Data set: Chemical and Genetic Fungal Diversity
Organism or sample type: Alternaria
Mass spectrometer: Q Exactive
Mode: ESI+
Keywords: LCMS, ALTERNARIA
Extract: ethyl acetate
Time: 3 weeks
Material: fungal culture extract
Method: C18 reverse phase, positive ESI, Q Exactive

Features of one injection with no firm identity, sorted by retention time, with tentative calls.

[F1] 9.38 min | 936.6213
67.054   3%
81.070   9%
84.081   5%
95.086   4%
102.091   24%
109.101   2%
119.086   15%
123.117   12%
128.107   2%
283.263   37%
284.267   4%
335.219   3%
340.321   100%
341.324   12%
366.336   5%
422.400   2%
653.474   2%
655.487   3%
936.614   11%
By mass alone: 123.117 C9H15+, 119.086 C9H11+, 102.091 C5H12NO+, 81.070 C6H9+.

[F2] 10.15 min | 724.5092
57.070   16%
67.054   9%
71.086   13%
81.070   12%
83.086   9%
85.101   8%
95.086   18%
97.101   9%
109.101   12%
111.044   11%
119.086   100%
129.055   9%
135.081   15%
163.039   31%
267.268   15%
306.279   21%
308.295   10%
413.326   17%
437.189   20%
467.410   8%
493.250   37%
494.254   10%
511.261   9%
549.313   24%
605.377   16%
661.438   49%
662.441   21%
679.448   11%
By mass alone: 135.081 C9H11O+, 129.055 C6H9O3+, 119.086 C9H11+, 111.044 C6H7O2+, 109.101 C8H13+, 97.101 C7H13+, 95.086 C7H11+, 85.101 C6H13+, 83.086 C6H11+, 81.070 C6H9+, 71.086 C5H11+, 67.054 C5H7+, 57.070 C4H9+.

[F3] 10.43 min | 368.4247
57.070   2% "C4H9+"
60.081   4% "C3H10N+"
69.070   1% "C5H9+"
71.086   1% "C5H11+"
85.101   1% "C6H13+"
88.076   1%
101.060   1%
102.091   1%
308.294   1%
324.326   1%
327.155   1%
368.426   100% "C25H54N+ (precursor)"
[M]+ of C25H54N; probably docosyl(trimethyl)azanium, CCCCCCCCCCCCCCCCCCCCCC[N+](C)(C)C or a near isomer.
Chance of each structure for C25H54N [M]+: docosyl(trimethyl)azanium, CCCCCCCCCCCCCCCCCCCCCC[N+](C)(C)C: 0.70; other: 0.30

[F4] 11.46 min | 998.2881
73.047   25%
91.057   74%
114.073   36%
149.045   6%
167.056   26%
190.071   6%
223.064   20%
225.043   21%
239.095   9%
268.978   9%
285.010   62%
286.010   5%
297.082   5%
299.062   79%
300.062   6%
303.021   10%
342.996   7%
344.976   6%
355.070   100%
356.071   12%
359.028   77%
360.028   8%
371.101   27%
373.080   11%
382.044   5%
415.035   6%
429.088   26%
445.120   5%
Reads as siloxane background ion.

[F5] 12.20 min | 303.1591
69.034   4%
81.070   3%
84.960   7%
93.070   3%
95.049   3%
109.101   2%
113.060   100% "C6H9O2+ (C12H14O2 lost)"
133.101   2%
135.117   2%
153.019   2%
153.055   2%
155.034   2%
163.112   7% "C11H15O+ (C7H8O3 lost)"
181.050   15% "C9H9O4+ (C9H14 lost)"
216.018   2%
225.127   2%
248.104   20% "C14H16O4+•"
249.109   2%
256.102   2%
256.883   6%
258.065   4%
259.169   2%
261.149   2%
262.079   2%
279.119   4%
279.899   3%
280.121   2%
303.159   81% "C18H23O4+ (precursor)"
C18H23O4+; most likely C18H22O4 as [M+H]+. No structure assigned.
Chance of each structure for C18H22O4 [M+H]+: Solanapyrone A, COc1cc(C2C(C)C=CC3CCCCC32)oc(=O)c1C=O: 0.15; prosolanapyrone III, CC=CC=CCCCCC=Cc1cc(OC)c(C=O)c(=O)o1: 0.10; C=C1CCC(=C(C)C)CC1CC1=C(O)C(=O)C(OC)=CC1=O: 0.04; other: 0.71
